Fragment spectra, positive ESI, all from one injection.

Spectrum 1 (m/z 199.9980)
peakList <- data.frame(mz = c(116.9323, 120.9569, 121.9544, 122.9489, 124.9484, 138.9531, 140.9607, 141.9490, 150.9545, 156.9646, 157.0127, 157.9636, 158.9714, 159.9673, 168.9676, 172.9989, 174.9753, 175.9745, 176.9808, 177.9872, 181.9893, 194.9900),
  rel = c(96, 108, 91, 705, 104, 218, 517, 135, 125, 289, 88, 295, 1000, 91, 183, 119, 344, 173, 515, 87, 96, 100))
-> Reads as inorganic or metal-containing ion. Estimated probability 0.80. RT 261 s.

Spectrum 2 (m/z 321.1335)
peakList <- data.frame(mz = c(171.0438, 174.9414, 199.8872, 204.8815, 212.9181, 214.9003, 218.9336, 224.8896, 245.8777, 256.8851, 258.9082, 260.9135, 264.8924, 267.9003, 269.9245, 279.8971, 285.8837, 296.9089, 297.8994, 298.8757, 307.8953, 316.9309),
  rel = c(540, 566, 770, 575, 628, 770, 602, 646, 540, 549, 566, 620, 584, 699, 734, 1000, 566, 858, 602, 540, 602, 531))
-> Tentative composition C15H22NaO6+. Another ion of the same compound would help confirm this. Much of the strong signal is not assigned to this ion. RT 210 s.

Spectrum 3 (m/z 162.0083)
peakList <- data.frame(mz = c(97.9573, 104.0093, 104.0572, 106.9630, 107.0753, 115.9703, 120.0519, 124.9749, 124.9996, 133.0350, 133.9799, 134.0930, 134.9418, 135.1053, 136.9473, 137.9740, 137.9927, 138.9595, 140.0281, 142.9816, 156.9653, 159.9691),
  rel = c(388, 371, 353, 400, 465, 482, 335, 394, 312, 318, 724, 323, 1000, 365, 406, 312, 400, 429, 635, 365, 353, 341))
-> Reads as inorganic or metal-containing ion. Estimated probability 0.65. RT 219 s.

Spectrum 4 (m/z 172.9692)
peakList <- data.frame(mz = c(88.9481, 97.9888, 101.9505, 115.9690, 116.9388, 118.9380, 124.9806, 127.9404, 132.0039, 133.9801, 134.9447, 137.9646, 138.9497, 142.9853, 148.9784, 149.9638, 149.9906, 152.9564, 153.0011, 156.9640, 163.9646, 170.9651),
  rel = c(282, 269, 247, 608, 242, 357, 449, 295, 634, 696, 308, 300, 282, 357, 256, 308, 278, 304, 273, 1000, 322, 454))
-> Reads as inorganic or metal-containing ion. Estimated probability 0.65. RT 230 s.

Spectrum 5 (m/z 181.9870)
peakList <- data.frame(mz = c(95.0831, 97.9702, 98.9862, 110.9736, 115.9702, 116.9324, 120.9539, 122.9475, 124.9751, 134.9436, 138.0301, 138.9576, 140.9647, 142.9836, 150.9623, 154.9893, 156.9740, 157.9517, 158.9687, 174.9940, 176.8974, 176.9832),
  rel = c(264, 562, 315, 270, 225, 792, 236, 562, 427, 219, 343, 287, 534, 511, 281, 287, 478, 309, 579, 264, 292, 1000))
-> Reads as inorganic or metal-containing ion. Estimated probability 0.65. RT 224 s.

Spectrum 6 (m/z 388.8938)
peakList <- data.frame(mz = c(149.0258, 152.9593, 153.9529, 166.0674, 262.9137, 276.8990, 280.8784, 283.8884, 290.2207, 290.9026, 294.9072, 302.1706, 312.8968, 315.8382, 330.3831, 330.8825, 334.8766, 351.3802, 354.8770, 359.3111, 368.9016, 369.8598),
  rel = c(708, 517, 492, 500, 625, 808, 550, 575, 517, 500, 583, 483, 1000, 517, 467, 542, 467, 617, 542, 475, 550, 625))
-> Reads as inorganic or metal-containing ion. Estimated probability 0.65. RT 218 s.

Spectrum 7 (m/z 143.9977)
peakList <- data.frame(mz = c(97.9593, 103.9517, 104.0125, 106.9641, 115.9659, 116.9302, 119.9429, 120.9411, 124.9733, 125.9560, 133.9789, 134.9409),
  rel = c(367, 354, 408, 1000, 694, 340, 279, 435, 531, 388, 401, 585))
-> Reads as inorganic or metal-containing ion. Estimated probability 0.80. RT 228 s.

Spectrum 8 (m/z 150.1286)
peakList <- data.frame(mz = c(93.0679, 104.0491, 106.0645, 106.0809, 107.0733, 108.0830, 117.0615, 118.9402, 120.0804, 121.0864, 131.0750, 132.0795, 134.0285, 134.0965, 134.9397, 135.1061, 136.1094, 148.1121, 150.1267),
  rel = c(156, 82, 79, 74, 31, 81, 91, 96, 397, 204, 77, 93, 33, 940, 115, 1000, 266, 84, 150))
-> No confident formula. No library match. RT 235 s.

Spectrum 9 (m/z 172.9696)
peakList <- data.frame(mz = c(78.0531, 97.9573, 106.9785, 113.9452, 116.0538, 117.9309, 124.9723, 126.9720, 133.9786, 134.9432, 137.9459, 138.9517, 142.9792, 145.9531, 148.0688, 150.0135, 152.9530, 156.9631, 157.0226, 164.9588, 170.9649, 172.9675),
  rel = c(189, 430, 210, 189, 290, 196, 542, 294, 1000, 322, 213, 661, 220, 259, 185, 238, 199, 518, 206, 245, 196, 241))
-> Reads as inorganic or metal-containing ion. Estimated probability 0.65. RT 207 s.

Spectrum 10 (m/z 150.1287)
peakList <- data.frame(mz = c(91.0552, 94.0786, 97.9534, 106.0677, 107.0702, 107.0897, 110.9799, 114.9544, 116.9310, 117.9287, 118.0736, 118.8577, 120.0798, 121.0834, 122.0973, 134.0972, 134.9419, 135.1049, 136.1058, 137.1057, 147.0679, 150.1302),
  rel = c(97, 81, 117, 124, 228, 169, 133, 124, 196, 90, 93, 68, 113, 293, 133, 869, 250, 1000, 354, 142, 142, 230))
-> Ion formula C10H16N+; adduct and structure open. A better scan would help confirm this. RT 202 s.

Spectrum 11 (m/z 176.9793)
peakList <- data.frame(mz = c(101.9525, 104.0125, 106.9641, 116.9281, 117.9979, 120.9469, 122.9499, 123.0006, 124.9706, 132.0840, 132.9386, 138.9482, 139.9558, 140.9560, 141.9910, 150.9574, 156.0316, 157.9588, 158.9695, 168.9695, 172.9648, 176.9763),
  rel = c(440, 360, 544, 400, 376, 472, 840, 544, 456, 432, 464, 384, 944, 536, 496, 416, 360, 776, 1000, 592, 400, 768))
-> Reads as inorganic or metal-containing ion. Estimated probability 0.65. RT 212 s.

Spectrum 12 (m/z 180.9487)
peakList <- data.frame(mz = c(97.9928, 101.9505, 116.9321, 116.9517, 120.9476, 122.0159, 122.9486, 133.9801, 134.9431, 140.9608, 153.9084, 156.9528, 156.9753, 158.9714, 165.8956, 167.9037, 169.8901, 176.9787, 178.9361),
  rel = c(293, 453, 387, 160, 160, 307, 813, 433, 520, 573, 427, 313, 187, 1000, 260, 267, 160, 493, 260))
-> Reads as inorganic or metal-containing ion. Estimated probability 0.65. RT 232 s.

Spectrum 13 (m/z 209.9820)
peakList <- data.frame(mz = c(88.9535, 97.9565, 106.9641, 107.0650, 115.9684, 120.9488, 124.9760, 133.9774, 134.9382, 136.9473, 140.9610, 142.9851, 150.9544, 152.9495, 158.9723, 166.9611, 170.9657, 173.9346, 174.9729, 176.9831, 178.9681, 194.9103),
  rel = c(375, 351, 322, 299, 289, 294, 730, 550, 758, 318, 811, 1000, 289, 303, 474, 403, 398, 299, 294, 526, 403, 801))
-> Reads as inorganic or metal-containing ion. Estimated probability 0.65. RT 227 s.

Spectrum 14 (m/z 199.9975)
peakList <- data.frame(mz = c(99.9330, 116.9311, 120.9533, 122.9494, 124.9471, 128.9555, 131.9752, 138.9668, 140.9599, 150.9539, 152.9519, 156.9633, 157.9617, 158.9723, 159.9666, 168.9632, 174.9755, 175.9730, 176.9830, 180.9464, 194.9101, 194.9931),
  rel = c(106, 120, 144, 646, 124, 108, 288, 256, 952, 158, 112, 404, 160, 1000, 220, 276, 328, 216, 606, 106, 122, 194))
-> Reads as inorganic or metal-containing ion. Estimated probability 0.80. RT 196 s.

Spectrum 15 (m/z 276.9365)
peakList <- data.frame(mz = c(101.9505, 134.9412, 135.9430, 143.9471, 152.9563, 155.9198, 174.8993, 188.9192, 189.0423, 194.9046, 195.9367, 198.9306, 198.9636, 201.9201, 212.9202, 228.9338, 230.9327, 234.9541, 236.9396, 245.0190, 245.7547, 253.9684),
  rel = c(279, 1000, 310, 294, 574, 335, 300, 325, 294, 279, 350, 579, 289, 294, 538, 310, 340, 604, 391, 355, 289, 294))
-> Reads as inorganic or metal-containing ion. Estimated probability 0.65. RT 243 s.

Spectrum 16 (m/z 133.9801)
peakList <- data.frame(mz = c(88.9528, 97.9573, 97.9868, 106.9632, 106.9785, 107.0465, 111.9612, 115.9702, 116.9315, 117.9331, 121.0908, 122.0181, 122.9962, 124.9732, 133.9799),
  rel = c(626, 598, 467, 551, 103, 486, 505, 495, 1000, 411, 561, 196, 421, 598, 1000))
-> Reads as inorganic or metal-containing ion. Estimated probability 0.80. RT 226 s.

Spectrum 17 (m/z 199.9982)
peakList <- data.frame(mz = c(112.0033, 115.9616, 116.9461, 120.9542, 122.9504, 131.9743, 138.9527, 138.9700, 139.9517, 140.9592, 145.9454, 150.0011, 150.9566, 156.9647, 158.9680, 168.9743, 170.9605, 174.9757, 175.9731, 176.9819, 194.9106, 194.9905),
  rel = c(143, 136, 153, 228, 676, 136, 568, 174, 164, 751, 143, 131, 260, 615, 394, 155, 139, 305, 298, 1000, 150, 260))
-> Reads as inorganic or metal-containing ion. Estimated probability 0.80. RT 229 s.

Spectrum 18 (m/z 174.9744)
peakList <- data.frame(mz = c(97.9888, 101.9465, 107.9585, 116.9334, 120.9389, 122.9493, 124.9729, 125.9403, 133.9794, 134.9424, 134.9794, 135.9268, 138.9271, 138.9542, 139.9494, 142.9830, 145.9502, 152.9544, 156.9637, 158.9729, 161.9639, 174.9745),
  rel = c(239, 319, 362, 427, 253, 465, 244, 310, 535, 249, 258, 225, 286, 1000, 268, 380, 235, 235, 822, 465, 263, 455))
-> Tentative composition C2H7O5S2+. Much of the strong signal is not assigned to this ion. RT 249 s.

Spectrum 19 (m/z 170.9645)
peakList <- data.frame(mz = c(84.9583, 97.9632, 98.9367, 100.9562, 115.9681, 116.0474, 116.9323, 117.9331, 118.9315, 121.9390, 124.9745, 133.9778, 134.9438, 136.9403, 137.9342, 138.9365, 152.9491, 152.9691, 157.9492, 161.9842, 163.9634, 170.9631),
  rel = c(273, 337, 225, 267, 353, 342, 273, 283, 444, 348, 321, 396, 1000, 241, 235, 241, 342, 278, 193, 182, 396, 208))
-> Reads as inorganic or metal-containing ion. Estimated probability 0.65. RT 242 s.

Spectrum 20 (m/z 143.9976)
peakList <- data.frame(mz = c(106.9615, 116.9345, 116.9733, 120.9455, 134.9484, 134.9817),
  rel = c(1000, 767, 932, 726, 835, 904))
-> Reads as inorganic or metal-containing ion. Estimated probability 0.65. RT 195 s.

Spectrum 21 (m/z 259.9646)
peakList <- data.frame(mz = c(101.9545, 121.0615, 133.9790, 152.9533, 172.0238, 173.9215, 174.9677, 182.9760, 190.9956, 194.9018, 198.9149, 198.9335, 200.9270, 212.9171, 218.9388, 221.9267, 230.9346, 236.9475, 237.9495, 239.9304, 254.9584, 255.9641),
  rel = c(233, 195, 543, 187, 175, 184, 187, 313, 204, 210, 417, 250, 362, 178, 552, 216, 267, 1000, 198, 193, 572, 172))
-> Reads as inorganic or metal-containing ion. Estimated probability 0.65. RT 234 s.

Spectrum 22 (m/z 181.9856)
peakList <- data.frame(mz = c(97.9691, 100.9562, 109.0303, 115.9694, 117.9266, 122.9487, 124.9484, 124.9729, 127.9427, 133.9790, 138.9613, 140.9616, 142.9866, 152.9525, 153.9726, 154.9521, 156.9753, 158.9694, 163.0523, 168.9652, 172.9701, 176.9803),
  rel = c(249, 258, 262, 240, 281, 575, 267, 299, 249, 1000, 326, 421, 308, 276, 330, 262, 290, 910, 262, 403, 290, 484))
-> Reads as inorganic or metal-containing ion. Estimated probability 0.65. RT 198 s.

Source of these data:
Source: Homo sapiens
Instrument: maXis
Preparation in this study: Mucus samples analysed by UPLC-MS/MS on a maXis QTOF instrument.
Sample metadata: material: lung mucus (sputum)
Study: CF sinusitis samples
Repository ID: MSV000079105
